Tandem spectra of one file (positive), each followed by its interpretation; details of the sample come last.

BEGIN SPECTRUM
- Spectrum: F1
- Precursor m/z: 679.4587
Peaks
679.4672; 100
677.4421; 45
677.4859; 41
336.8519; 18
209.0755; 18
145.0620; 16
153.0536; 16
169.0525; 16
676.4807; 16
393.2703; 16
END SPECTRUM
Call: No annotation. Eluted at 8.6 min.

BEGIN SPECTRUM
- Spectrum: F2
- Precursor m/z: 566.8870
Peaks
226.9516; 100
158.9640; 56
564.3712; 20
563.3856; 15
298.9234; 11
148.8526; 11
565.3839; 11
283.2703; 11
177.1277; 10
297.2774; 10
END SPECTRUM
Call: Unknown. Eluted at 9.1 min.

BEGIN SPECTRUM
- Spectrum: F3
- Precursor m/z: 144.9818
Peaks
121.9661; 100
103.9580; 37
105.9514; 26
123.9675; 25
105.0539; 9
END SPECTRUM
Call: Likely inorganic or metal-containing ion. Eluted at 6.5 min.

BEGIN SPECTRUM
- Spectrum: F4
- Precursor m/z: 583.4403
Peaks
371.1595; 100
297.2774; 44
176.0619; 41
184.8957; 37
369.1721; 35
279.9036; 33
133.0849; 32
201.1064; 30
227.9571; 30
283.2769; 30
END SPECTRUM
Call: Tentative composition C30H63O10+. Some main peaks are unassigned, so the spectrum may be mixed. Eluted at 6.4 min.

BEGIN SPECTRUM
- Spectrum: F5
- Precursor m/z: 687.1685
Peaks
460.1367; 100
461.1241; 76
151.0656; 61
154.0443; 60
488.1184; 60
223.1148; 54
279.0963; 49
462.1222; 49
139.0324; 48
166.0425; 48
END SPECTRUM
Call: Formula candidates: C28H35N2O16S+, score 0.12. Eluted at 6.1 min.

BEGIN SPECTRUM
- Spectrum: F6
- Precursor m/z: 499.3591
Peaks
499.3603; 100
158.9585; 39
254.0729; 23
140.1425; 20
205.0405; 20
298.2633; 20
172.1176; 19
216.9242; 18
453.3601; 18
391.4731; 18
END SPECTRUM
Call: Losses from the precursor: CH2O2 to 453.3601. Fragments with one fitting formula: 140.1425 C9H18N+. Eluted at 7.8 min.

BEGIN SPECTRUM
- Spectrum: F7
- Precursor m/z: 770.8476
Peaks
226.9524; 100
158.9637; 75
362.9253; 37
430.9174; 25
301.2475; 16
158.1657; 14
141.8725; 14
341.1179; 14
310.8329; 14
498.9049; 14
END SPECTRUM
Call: Fragments with one fitting formula: 158.1657 C8H20N3+. Eluted at 9.1 min.

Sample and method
MS platform: maXis
Preparation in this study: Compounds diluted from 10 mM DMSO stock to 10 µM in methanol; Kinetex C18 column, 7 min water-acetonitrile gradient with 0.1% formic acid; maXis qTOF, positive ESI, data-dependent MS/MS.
Study design: Spectral library of NIH Natural Product Library compounds, each acquired as a single pure compound at 10 µM in methanol by LC-MS/MS. There is no biological comparison; the runs serve as reference spectra.
Run type: standard
Method: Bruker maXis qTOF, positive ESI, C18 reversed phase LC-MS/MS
Material: natural product library compound MLS001075552
Dataset: NIH Natural Products Library
